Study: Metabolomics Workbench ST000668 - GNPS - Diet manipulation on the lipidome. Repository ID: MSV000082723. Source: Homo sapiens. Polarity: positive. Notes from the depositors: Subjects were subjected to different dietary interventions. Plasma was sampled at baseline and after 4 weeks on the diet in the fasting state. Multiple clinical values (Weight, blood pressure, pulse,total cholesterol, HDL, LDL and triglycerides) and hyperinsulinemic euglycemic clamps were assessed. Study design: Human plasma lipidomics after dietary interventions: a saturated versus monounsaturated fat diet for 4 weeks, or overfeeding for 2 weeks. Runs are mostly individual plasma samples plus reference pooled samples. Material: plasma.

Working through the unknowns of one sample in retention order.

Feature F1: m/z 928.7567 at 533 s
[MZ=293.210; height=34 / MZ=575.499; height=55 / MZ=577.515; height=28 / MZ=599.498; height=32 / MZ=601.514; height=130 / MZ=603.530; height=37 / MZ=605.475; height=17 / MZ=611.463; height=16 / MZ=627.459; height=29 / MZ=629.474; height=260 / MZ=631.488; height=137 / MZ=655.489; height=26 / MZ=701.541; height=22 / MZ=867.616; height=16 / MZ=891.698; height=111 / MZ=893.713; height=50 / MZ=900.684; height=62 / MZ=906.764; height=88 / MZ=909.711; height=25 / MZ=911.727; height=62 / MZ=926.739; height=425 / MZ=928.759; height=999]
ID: Likely formula C57H98O8 ([M+NH4]+, ion C57H102NO8+).

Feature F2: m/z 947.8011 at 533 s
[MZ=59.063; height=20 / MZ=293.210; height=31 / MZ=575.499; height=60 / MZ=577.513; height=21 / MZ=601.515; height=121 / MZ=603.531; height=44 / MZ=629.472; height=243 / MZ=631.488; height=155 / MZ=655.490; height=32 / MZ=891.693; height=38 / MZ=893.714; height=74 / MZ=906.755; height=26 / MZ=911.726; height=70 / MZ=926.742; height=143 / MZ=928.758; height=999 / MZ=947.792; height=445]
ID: Tentative composition C57H107N2O8+. Another ion of the same compound would help confirm this. Some main peaks are unassigned, so the spectrum may be mixed.

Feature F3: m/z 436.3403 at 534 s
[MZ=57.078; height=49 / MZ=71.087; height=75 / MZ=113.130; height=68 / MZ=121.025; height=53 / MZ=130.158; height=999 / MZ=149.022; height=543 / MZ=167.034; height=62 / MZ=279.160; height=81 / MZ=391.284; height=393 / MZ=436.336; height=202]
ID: The ion is C26H46NO4+. Likely class: Benzene and substituted derivatives. This scan alone may not settle the call. Estimated probability 0.98.
Assigned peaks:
- m/z 149.022 C8H5O3+
- m/z 167.034 C8H7O4+
- m/z 279.160 C16H23O4+
- m/z 391.284 C24H39O4+ loss of C2H7N
- m/z 436.336 C26H46NO4+ precursor

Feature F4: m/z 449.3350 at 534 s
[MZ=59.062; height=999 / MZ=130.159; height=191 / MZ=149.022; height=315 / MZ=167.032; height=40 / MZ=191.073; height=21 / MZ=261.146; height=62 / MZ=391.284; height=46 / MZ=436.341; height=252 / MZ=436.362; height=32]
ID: The ion is C29H46NaO2+. Possibly formed in the source. Some main peaks are unassigned, so the spectrum may be mixed.

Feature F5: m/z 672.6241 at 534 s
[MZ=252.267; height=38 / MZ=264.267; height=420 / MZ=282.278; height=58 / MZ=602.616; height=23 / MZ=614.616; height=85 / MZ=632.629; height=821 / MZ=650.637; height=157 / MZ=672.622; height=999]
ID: Likely formula C42H83NO3 ([M+Na]+, ion C42H83NNaO3+). Likely class: Sphingolipids. Estimated probability 0.96.
Assigned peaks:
- m/z 252.267 C17H34N+
- m/z 282.278 C18H36NO+
- m/z 614.616 C40H81NNaO+ loss of C2H2O2
- m/z 672.622 C42H83NNaO3+ precursor

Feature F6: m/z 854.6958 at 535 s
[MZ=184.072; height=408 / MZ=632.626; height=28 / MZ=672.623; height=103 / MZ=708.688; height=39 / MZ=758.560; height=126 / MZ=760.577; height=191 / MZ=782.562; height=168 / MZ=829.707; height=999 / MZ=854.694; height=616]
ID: Tentative composition C50H97NO7P+. Some main peaks are unassigned, so the spectrum may be mixed.

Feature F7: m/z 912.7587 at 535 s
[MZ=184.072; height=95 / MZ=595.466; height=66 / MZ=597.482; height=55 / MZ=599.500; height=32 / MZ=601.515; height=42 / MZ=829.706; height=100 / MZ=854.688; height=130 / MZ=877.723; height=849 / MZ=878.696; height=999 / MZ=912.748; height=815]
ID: The ion is C57H102NO7+. This scan alone may not settle the call.

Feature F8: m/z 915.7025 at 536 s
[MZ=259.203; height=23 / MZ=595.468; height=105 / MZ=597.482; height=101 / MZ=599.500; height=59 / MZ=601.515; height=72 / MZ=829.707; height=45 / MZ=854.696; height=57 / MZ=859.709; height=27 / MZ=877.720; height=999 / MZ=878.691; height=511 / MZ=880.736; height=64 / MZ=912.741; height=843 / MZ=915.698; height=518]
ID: The ion is C57H96NaO7+. Another ion of the same compound would help confirm this. Some main peaks are unassigned, so the spectrum may be mixed.

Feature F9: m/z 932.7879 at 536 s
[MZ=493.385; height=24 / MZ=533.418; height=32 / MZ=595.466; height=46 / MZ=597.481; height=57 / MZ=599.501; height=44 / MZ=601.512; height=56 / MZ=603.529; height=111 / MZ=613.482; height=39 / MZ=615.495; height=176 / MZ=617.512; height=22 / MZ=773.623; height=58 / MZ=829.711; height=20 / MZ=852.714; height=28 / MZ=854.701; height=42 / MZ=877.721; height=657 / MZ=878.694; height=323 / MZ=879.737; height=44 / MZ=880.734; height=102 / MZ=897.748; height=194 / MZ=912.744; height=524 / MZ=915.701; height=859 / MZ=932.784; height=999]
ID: The ion is C57H106NO8+. Some main peaks are unassigned, so the spectrum may be mixed.

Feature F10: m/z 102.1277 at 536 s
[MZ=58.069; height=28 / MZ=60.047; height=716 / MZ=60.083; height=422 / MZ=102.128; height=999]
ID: Tentative composition C6H16N+.

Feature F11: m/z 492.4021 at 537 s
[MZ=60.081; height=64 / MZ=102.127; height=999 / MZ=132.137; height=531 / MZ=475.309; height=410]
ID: Tentative composition C30H54NO4+. This scan alone may not settle the call. Estimated probability 0.78.

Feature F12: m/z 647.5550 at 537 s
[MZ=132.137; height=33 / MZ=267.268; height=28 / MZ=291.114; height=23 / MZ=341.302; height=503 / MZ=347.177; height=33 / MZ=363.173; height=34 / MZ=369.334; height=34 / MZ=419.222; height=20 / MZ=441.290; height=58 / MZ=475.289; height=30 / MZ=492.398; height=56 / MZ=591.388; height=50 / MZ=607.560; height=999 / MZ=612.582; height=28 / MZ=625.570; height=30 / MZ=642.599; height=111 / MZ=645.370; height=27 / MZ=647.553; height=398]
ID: Tentative composition C39H76NaO5+.
Assigned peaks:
- m/z 341.302 C21H41O3+
- m/z 647.553 C39H76NaO5+ precursor

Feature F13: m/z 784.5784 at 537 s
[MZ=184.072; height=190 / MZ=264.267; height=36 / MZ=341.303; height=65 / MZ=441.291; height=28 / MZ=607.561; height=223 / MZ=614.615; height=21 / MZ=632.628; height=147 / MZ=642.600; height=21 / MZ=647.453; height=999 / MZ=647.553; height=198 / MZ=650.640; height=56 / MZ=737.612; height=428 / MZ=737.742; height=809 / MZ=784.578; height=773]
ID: Tentatively the lipid PC 36:3 (C44H82NO8P, [M+H]+). This scan alone may not settle the call. Estimated probability 0.62.
Assigned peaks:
- m/z 184.072 C5H15NO4P+
- m/z 341.303 C21H41O3+
- m/z 607.561 C39H75O4+
- m/z 647.553 C41H76O3P+
- m/z 784.578 C44H83NO8P+ precursor

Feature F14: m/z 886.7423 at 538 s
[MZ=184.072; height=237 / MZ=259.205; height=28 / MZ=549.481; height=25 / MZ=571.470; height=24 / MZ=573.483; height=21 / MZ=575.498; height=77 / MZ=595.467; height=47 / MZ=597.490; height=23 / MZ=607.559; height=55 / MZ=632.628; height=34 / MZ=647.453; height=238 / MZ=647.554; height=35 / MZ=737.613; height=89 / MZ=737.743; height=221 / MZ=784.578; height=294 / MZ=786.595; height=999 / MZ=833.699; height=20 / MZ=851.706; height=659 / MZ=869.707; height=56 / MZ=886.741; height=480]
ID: Tentative composition C55H100NO7+. This scan alone may not settle the call.

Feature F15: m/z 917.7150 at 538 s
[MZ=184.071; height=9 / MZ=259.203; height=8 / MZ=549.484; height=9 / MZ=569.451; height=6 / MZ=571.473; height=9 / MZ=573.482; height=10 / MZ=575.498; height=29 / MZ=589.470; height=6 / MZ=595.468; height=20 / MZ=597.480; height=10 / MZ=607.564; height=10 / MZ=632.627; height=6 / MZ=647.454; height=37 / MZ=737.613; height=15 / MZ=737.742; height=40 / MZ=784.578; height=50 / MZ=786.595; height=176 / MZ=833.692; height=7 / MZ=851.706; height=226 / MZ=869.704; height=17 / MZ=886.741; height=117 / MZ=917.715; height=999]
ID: The ion is C57H98NaO7+. Another ion of the same compound would help confirm this.

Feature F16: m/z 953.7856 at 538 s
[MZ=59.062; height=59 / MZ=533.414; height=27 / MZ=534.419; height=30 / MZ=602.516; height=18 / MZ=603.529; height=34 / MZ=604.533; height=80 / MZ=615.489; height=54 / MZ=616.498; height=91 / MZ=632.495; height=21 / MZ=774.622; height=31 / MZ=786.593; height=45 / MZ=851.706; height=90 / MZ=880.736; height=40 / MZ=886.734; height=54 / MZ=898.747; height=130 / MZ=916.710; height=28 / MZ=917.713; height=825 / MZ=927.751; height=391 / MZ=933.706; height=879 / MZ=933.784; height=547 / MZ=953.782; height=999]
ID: Tentative composition C59H105N2O7+. Another ion of the same compound would help confirm this. Some main peaks are unassigned, so the spectrum may be mixed.

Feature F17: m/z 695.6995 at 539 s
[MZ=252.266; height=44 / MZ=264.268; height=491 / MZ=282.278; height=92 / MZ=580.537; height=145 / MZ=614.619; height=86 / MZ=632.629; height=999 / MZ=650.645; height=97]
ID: Tentative composition C44H91N2O3+. Estimated probability 0.69.
Assigned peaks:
- m/z 252.266 C17H34N+
- m/z 264.268 C18H34N+
- m/z 282.278 C18H36NO+
- m/z 614.619 C42H80NO+ loss of C2H11NO2
- m/z 632.629 C42H82NO2+ loss of C2H9NO
- m/z 650.645 C42H84NO3+ loss of C2H7N

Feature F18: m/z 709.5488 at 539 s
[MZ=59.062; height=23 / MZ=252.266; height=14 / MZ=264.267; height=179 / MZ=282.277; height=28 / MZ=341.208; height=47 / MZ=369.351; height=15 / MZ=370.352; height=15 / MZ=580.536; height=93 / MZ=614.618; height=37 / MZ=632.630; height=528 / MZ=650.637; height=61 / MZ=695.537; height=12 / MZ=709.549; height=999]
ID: The ion is C47H74NaO3+. Another ion of the same compound would help confirm this.

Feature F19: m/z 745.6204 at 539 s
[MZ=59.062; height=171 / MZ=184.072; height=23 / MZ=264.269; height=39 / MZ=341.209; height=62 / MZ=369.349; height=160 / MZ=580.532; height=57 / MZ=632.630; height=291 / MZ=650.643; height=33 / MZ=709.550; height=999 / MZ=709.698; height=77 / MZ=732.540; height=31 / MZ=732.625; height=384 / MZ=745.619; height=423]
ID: Tentative composition C42H86N2O6P+. This scan alone may not settle the call. Some main peaks are unassigned, so the spectrum may be mixed.

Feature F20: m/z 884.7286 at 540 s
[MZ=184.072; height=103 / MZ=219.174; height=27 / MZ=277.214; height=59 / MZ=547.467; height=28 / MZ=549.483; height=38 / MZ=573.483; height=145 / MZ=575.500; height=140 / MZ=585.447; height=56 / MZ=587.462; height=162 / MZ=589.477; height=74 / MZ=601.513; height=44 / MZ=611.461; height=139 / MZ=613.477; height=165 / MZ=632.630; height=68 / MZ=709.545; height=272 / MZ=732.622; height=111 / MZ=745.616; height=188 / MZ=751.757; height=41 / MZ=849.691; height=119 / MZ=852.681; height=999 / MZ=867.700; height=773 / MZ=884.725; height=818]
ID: Likely formula C55H94O7 ([M+NH4]+, ion C55H98NO7+). Likely class: Glycerolipids. This scan alone may not settle the call. Estimated probability 0.90.
Assigned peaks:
- m/z 184.072 C9H12O4+•
- m/z 277.214 C18H29O2+
- m/z 573.483 C37H65O4+
- m/z 575.500 C37H67O4+
- m/z 585.447 C37H61O5+
- m/z 587.462 C37H63O5+
- m/z 589.477 C37H65O5+
- m/z 601.513 C39H69O4+
- m/z 611.461 C39H63O5+
- m/z 613.477 C39H65O5+
- m/z 632.630 C42H82NO2+
- m/z 732.622 C46H84O6+•
- m/z 745.616 C46H83NO6+•
- m/z 849.691 C55H93O6+ loss of H2O + NH3
- m/z 852.681 C54H92O7+•
- m/z 867.700 C55H95O7+ loss of NH3
- m/z 884.725 C55H98NO7+ precursor

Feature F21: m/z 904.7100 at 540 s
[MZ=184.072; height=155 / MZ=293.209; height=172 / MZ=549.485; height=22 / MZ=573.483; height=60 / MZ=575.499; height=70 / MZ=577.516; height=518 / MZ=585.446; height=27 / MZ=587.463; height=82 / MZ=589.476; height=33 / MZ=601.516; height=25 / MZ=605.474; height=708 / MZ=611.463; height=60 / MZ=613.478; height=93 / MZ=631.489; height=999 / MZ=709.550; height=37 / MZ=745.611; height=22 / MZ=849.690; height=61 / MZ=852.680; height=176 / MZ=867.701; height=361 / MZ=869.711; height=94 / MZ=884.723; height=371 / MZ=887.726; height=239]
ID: Tentative composition C54H99NO7P+. This scan alone may not settle the call.

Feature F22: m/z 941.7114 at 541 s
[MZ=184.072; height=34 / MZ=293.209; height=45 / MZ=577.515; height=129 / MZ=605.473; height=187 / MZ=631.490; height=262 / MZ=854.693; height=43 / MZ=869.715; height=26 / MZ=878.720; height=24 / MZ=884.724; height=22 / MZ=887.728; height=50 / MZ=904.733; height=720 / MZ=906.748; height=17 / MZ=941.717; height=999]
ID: Tentative composition C59H98NaO7+. Another ion of the same compound would help confirm this.
